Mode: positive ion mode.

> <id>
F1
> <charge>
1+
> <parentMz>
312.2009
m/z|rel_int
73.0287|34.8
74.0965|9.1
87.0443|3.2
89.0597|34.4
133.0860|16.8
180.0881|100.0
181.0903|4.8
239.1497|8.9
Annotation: Best ion formula, uncertain: C13H30NO7+. This scan alone may not settle the call. It comes off at 0.6 min.

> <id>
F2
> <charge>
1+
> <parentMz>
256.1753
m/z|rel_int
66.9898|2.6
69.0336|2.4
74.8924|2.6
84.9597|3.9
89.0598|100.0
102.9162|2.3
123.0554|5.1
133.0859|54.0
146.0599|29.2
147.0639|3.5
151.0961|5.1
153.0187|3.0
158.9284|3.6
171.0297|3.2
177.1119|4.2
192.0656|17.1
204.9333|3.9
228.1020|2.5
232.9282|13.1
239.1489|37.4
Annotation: [M+NH4]+ of C10H22O6; a weak lead is pentaethylene glycol, OCCOCCOCCOCCOCCO or something close to it. Class: Organooxygen compounds. This scan alone may not settle the call. Confidence 0.68. It comes off at 0.7 min.
Annotated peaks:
- 89.0598 C4H9O2+
- 133.0859 C6H13O3+
- 151.0961 C6H15O4+
- 177.1119 C8H17O4+ loss of C2H9NO2
- 239.1489 C10H23O6+ loss of NH3
Candidates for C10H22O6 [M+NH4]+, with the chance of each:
- pentaethylene glycol, OCCOCCOCCOCCOCCO 0.34
- other 0.66

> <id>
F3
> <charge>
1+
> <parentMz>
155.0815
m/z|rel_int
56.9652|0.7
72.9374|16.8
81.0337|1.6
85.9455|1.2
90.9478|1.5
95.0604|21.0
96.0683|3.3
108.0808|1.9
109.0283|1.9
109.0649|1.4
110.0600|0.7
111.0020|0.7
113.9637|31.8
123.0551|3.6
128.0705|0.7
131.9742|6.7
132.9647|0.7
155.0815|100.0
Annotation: Likely inorganic or metal-containing ion. Confidence 0.80. It comes off at 0.7 min.

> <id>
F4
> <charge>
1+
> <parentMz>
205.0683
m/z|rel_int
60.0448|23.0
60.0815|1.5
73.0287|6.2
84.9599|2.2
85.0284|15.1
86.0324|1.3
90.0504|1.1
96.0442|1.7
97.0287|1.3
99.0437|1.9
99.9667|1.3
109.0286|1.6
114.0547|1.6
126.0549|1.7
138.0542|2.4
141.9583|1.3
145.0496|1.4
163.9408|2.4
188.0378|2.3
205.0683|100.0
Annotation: Best ion formula, uncertain: C6H14NaO6+. This scan alone may not settle the call. It comes off at 0.7 min.

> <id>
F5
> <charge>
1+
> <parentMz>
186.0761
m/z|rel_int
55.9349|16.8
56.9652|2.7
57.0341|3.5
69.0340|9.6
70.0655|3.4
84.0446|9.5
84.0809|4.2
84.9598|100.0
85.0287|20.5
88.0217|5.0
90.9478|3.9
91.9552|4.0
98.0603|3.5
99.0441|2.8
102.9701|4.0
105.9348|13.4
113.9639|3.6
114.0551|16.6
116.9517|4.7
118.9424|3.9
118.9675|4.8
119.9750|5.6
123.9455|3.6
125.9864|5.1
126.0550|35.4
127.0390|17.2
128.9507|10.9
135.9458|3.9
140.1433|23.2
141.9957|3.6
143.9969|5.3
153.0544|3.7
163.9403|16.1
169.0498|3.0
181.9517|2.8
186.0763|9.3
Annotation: Ion formula C8H12NO4+; adduct and structure open. This scan alone may not settle the call. Much of the strong signal is not assigned to this ion. It comes off at 0.7 min.

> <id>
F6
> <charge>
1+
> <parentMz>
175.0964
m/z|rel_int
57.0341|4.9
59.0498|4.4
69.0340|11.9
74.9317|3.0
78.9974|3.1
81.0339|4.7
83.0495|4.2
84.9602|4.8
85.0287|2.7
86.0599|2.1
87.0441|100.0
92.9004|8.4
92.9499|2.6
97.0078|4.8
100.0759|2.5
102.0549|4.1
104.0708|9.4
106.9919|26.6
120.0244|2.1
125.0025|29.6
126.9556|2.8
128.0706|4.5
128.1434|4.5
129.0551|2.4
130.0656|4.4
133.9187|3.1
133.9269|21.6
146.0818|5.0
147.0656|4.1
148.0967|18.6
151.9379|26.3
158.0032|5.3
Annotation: Likely formula C8H14O4 ([M+H]+, ion C8H15O4+). Much of the strong signal is not assigned to this ion. It comes off at 0.7 min.

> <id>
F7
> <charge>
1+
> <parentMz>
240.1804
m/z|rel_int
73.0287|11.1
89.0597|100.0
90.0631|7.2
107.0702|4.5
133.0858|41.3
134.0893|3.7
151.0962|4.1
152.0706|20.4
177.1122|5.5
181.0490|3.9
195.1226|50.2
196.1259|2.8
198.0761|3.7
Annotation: [M+NH4]+ of C10H22O5; best candidate, uncertain: 3,6,9,12-Tetraoxatetradecan-1-ol, CCOCCOCCOCCOCCO. Class: Organooxygen compounds. Confidence 0.54. It comes off at 0.7 min.
Annotated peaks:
- 73.0287 C3H5O2+
- 89.0597 C4H9O2+
- 107.0702 C4H11O3+
- 151.0962 C6H15O4+ loss of C4H11NO
- 177.1122 C8H17O4+ loss of C2H9NO
- 195.1226 C8H19O5+ loss of C2H7N
Candidates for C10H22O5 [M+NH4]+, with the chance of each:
- 3,6,9,12-Tetraoxatetradecan-1-ol, CCOCCOCCOCCOCCO 0.54
- other 0.46

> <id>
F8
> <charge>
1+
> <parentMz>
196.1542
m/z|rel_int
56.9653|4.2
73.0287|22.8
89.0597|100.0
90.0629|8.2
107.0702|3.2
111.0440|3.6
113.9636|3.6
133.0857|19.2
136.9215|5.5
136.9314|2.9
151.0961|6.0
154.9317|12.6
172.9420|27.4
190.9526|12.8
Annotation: [M+NH4]+ of C8H18O4, probably 2-[2-(2-Ethoxyethoxy)ethoxy]ethanol, CCOCCOCCOCCO. Class: Organooxygen compounds. Confidence 0.74. It comes off at 0.7 min.
Annotated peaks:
- 73.0287 C3H5O2+
- 89.0597 C4H9O2+
- 133.0857 C6H13O3+ loss of C2H9NO
- 151.0961 C6H15O4+ loss of C2H7N
Candidates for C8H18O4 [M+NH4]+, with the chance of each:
- 2-[2-(2-Ethoxyethoxy)ethoxy]ethanol, CCOCCOCCOCCO 0.74
- other 0.26

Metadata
Source given for the study: environmental samples
Instrument: Q Exactive
Preparation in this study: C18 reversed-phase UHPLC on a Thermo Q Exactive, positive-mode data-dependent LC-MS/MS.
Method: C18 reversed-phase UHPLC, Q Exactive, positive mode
Data set: EMP 500 Metabolomics
Repository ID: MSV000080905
